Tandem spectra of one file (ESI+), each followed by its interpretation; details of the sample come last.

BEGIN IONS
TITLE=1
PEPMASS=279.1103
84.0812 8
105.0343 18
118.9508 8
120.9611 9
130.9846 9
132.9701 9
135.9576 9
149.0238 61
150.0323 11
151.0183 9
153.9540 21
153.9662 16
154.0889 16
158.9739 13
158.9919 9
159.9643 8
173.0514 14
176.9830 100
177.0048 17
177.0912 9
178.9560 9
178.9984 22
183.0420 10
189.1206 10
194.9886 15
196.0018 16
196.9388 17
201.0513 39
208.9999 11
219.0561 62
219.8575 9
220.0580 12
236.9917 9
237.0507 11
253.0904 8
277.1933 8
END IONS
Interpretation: Small ions: 84.0812 C5H10N+. No confident formula. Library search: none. Observed at 10.2 min.

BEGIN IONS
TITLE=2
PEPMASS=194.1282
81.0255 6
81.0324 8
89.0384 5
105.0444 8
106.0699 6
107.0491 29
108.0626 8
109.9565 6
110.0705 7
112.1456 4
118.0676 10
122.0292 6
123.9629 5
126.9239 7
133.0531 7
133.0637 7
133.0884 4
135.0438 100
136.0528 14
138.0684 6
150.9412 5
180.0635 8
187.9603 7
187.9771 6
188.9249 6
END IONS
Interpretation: Ion formula C10H16N3O+; adduct and structure open. A better scan would help confirm this. Observed at 10.4 min.

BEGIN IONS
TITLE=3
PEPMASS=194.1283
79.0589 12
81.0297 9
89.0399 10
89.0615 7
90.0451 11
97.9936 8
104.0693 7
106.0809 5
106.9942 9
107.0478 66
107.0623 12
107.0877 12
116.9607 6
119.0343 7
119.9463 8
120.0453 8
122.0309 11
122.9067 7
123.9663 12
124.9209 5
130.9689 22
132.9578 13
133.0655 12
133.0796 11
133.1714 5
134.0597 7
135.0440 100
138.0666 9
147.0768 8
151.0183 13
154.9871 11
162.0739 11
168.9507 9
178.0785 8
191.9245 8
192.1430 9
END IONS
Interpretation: Ion formula C10H16N3O+; adduct and structure open. A better scan would help confirm this. Observed at 10.7 min.

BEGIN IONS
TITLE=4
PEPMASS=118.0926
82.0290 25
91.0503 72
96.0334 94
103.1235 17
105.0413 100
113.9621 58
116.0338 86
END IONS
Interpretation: No confident formula. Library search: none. Observed at 10.5 min.

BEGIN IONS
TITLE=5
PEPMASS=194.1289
80.0488 9 C5H6N+
83.0596 11 C4H7N2+
86.0621 9
89.0572 9
92.9016 9
105.0444 9 C6H5N2+ (loss of C4H11NO)
105.0690 32 C8H9+ (loss of C2H7N3O)
107.0489 100 C7H7O+ (loss of C3H9N3)
111.9253 9
117.9595 8
118.9275 8
121.0739 11
121.9650 7
122.9475 4
123.9639 16
125.0031 7
133.0090 8
133.0643 39 C9H9O+ (loss of CH7N3)
133.1467 5
134.9937 6
135.0456 100
135.0666 12
135.1111 4
136.0469 12
140.8379 4
141.9245 4
147.0230 11
148.9915 6
151.9453 12
164.9042 8
177.0932 8
177.9866 10
179.0400 8
188.9543 9
190.9608 8
END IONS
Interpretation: Ion formula C10H16N3O+; adduct and structure open. A better scan would help confirm this. Estimated probability 0.93. Observed at 10.5 min.
Candidates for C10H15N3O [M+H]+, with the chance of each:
Guanoxyfen, N=C(N)NCCCOc1ccccc1 35%
N-[2-(1H-imidazol-5-yl)ethyl]-3-methylbut-2-enamide, CC(C)=CC(=O)NCCc1cnc[nH]1 8%
none of these 57%

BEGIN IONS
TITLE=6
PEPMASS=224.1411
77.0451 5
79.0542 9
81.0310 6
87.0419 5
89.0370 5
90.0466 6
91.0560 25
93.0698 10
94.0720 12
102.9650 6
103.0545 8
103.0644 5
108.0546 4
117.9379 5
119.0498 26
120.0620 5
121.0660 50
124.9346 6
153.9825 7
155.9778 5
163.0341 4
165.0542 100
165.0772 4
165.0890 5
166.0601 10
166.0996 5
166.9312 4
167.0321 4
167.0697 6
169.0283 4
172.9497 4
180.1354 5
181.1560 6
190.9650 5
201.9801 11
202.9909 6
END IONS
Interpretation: Candidate ion formulas, none certain: C11H18N3O2+ 0.26. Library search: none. Observed at 10.4 min.

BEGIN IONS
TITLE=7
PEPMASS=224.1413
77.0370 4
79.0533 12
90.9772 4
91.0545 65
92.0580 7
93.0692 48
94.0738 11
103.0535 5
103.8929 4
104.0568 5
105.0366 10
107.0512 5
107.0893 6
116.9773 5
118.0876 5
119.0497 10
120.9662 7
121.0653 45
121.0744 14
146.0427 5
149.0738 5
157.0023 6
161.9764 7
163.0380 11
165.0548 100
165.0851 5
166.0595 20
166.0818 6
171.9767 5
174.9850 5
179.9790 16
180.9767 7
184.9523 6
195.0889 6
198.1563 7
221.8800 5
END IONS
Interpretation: Small ions: 118.0876 C5H12NO2+. Candidate ion formulas, none certain: C11H18N3O2+ 0.36. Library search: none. Observed at 10.5 min.

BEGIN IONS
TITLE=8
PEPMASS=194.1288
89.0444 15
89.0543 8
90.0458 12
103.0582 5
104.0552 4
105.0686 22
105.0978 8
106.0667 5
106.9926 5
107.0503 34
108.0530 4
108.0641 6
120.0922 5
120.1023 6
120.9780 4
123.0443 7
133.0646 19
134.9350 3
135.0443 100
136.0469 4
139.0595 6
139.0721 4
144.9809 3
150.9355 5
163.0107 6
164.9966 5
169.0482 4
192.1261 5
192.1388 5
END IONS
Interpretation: Ion formula probably C10H16N3O+. A better scan would help confirm this. Observed at 10.5 min.

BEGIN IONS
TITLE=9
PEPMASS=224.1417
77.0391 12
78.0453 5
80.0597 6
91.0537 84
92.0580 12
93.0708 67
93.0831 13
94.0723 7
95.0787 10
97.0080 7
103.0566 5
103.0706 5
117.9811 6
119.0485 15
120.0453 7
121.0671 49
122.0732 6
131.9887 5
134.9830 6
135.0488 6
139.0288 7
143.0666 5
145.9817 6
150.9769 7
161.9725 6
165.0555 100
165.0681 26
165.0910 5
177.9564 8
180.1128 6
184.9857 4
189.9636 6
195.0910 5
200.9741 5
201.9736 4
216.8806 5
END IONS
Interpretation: Neutral losses: C3H9N to 165.0681. Small ions: 93.0708 C7H9+. No confident formula. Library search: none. Observed at 10.3 min.

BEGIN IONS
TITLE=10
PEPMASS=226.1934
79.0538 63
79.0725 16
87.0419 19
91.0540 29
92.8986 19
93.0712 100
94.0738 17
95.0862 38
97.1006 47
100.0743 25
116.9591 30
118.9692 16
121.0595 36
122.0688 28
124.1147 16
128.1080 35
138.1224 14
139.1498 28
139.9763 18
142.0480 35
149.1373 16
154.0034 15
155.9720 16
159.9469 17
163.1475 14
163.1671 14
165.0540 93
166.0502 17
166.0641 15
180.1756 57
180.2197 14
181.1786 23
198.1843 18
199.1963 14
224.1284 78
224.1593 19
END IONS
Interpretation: Small ions: 139.1498 C10H19+, 97.1006 C7H13+, 95.0862 C7H11+, 93.0712 C7H9+. No confident formula. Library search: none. Observed at 10.7 min.

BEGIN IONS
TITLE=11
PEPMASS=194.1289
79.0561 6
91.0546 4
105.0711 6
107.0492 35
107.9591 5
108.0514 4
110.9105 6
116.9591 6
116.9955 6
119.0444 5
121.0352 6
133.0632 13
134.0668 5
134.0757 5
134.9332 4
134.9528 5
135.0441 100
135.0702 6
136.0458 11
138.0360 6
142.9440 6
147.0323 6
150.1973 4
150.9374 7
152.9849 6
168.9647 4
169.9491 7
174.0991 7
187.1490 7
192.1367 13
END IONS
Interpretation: Ion formula probably C10H16N3O+. A better scan would help confirm this. Observed at 10.5 min.

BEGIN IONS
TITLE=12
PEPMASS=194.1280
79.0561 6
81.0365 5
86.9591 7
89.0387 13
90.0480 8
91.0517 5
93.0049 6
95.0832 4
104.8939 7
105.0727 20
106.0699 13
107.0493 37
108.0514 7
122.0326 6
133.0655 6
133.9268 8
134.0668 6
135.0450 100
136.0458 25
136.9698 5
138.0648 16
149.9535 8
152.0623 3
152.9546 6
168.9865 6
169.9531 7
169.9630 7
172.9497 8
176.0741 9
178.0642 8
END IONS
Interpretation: Ion formula C10H16N3O+; adduct and structure open. A better scan would help confirm this. Much of the strong signal is not assigned to this ion. Observed at 10.3 min.

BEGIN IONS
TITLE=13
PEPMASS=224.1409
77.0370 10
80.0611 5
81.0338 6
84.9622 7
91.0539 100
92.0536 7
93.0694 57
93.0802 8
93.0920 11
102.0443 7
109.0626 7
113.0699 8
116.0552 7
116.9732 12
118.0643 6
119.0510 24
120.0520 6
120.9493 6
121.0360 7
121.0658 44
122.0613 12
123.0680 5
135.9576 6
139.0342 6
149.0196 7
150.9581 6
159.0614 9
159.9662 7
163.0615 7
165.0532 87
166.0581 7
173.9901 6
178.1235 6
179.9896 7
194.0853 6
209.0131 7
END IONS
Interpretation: Candidate ion formulas, none certain: C11H18N3O2+ 0.41. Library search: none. Observed at 10.3 min.

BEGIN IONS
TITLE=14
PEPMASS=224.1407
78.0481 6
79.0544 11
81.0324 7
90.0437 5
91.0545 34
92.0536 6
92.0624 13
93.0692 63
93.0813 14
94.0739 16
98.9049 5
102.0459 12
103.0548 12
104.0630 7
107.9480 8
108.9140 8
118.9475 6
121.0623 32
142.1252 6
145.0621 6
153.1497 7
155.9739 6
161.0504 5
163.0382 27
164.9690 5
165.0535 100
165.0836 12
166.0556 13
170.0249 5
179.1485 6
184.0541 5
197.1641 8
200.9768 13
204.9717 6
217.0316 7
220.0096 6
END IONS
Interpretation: Candidate ion formulas, none certain: C11H18N3O2+ 0.18. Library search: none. Observed at 10.6 min.

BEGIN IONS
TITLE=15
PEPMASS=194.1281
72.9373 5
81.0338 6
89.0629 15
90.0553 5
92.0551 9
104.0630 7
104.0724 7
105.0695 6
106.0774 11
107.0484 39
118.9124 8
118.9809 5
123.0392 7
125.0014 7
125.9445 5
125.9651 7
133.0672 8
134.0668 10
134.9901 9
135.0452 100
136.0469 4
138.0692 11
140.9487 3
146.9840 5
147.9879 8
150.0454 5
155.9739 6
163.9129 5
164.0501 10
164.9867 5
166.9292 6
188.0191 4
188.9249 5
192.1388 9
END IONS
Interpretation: Ion formula probably C10H16N3O+. A better scan would help confirm this. Much of the strong signal is not assigned to this ion. Observed at 10.2 min.

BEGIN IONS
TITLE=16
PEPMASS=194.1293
79.0561 5 C6H7+
84.9608 5
91.9626 6
94.0412 6 C4H4N3+
103.0529 16 C8H7+ (loss of C2H9N3O)
105.0366 4
105.0718 10 C8H9+ (loss of C2H7N3O)
107.0492 40 C7H7O+ (loss of C3H9N3)
107.0592 19 C6H7N2+ (loss of C4H9NO)
110.0737 5
111.9576 6
112.9690 8
132.0010 5
133.0668 29 C9H9O+ (loss of CH7N3)
133.0778 6 C8H9N2+ (loss of C2H7NO)
133.9392 6
135.0025 5
135.0448 100
136.0504 4
136.0719 5
137.0038 5
137.0737 6
138.0936 6
139.0342 5
145.9743 5
156.9984 7
166.9886 4
167.0281 5
169.0264 7
170.0349 6
174.0910 6
176.0720 6
186.9522 6
END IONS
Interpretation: Ion formula C10H16N3O+; adduct and structure open. A better scan would help confirm this. Estimated probability 0.92. Observed at 10.3 min.
Candidates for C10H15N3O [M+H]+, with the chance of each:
Guanoxyfen, N=C(N)NCCCOc1ccccc1 35%
N-[2-(1H-imidazol-5-yl)ethyl]-3-methylbut-2-enamide, CC(C)=CC(=O)NCCc1cnc[nH]1 8%
none of these 57%
